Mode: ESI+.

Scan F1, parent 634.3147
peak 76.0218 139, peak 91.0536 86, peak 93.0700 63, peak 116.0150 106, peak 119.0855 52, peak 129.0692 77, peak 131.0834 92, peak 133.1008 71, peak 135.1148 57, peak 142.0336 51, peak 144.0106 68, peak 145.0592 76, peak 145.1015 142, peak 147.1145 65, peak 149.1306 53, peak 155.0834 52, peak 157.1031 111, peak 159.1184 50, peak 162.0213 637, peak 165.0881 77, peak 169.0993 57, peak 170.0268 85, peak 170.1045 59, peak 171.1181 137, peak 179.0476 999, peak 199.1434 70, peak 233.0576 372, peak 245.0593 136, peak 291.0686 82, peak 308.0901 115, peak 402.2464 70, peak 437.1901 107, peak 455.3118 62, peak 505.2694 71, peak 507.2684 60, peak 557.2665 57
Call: Ion formula probably C32H48N3O8S+. Class: Carboxylic acids and derivatives. Estimated probability 0.69. RT = 347 s.
Peak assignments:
m/z 557.2665 C30H41N2O6S+ loss of C2H7NO2
m/z 507.2684 C26H39N2O8+ loss of C6H9NS
m/z 505.2694 C27H41N2O5S+ loss of C5H7NO3
m/z 437.1901 C21H29N2O8+ loss of C11H19NS
m/z 402.2464 C20H36NO7+
m/z 245.0593 C17H9O2+
m/z 233.0576 C8H13N2O4S+
m/z 199.1434 C10H19N2O2+
m/z 170.0268 C7H8NO2S+
m/z 162.0213 C5H8NO3S+
m/z 157.1031 C9H17S+
m/z 145.1015 C11H13+
m/z 145.0592 C5H9N2O3+
m/z 144.0106 C5H6NO2S+
m/z 142.0336 C2H8NO6+
m/z 133.1008 C10H13+
m/z 129.0692 C10H9+
m/z 119.0855 C9H11+
m/z 116.0150 C4H6NOS+
m/z 93.0700 C7H9+
m/z 91.0536 C7H7+
m/z 76.0218 C2H6NS+

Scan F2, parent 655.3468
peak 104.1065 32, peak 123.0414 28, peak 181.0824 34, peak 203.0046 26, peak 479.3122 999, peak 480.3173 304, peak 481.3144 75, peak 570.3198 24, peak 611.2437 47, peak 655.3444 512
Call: C35H52NaO10+; most likely C35H52O10 as [M+Na]+. No structure assigned. Estimated probability 0.81. RT = 374 s.
Peak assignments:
m/z 655.3444 C35H52NaO10+ precursor
m/z 479.3122 C29H44NaO4+ loss of C6H8O6

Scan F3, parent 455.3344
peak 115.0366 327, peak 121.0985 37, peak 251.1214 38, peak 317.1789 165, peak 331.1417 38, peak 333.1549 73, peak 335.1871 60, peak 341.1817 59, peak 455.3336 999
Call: Ion formula probably C24H48NaO6+. RT = 433 s

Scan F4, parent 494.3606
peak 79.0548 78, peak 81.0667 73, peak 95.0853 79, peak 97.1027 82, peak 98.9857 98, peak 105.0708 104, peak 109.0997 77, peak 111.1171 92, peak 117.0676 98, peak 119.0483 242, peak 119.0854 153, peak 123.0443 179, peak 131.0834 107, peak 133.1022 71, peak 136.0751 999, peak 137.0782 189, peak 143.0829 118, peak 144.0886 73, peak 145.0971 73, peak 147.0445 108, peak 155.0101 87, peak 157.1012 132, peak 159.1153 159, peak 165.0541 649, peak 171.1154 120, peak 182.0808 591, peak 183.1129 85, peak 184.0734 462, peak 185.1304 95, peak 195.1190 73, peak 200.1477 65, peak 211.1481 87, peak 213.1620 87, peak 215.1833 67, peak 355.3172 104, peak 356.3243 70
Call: Tentative formulas, best first: C25H53NO6P+, score 0.51. The first would be C25H52NO6P as [M+H]+. If C25H53NO6P+: main product ions: 213.1620 C16H21+, 211.1481 C16H19+, 184.0734 C5H15NO4P+, 183.1129 C7H20O3P+, 182.0808 C9H12NO3+, 171.1154 C13H15+, 165.0541 C9H9O3+, 159.1153 C12H15+, 157.1012 C12H13+, 155.0101 C3H8O5P+, 136.0751 C8H10NO+, 123.0443 C7H7O2+, 119.0854 C9H11+, 119.0483 C8H7O+, 111.1171 C8H15+, 109.0997 C8H13+, 95.0853 C7H11+, 79.0548 C6H7+. RT = 437 s

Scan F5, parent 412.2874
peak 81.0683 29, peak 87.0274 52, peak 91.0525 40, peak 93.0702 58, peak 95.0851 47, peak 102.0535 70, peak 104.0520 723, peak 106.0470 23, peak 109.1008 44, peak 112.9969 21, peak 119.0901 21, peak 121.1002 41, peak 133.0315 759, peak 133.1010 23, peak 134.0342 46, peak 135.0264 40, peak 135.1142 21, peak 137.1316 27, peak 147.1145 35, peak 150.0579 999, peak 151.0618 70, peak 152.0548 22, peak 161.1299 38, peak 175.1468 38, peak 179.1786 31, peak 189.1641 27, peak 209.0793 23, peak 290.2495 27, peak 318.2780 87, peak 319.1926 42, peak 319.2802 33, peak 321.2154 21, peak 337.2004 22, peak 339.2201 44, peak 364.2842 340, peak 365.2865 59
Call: Tentatively the lipid FA 18:2 amide of methionine (C23H41NO3S, [M+H]+). Estimated probability 0.60. RT = 465 s.
Peak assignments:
m/z 364.2842 C22H38NO3+ loss of CH4S
m/z 318.2780 C21H36NO+ loss of C2H6O2S
m/z 150.0579 C5H12NO2S+
m/z 133.0315 C5H9O2S+
m/z 121.1002 C9H13+
m/z 109.1008 C8H13+
m/z 104.0520 C4H10NS+
m/z 102.0535 C4H8NO2+
m/z 95.0851 C7H11+
m/z 93.0702 C7H9+

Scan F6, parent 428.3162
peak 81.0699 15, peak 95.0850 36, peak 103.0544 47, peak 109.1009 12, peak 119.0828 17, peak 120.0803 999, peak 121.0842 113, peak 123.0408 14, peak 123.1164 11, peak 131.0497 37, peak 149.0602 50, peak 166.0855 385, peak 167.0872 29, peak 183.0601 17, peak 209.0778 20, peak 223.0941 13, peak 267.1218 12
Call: Tentatively the lipid FA 18:2 amide of phenylalanine (C27H41NO3, [M+H]+). Estimated probability 0.67. RT = 483 s.
Peak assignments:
m/z 166.0855 C9H12NO2+
m/z 120.0803 C8H10N+
m/z 103.0544 C8H7+

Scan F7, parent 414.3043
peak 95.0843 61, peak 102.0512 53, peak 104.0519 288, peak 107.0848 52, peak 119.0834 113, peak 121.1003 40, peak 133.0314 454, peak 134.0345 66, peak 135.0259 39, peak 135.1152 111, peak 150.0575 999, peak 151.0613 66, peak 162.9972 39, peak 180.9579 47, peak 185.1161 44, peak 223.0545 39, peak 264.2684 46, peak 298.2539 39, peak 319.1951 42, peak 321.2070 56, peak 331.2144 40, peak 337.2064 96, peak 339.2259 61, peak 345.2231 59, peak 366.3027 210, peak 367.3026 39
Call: Low-mass fragments fit 107.0848 C8H11+. Tentative formulas, best first: C23H44NO3S+, score 0.42. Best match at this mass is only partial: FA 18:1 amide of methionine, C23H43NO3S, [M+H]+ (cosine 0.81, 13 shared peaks). RT = 490 s

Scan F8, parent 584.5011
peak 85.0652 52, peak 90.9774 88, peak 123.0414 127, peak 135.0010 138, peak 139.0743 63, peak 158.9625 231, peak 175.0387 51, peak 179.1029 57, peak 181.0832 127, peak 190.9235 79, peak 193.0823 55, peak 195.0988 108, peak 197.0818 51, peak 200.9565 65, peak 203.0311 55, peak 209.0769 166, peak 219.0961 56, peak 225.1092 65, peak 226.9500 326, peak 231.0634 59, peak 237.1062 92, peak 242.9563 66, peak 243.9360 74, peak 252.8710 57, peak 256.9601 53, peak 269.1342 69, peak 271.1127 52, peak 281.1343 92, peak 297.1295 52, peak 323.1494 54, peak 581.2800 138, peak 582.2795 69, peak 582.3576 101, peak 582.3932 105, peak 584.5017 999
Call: Composition C36H67NNaO3+; not identified further. This ion alone may not settle the call. RT = 625 s

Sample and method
Species: Mus musculus
MS platform: maXis
Preparation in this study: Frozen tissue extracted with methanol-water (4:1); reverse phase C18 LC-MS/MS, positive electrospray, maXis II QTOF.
Run details: sex: male; latitude and longitude as deposited: 32.88 N, 117.23 W; method: C18 reverse phase, ESI positive, maXis II; treatment: gavage of labeled Leu-CA; material: small intestine; medium: normal chow; extract: methanol-water (4:1)
Data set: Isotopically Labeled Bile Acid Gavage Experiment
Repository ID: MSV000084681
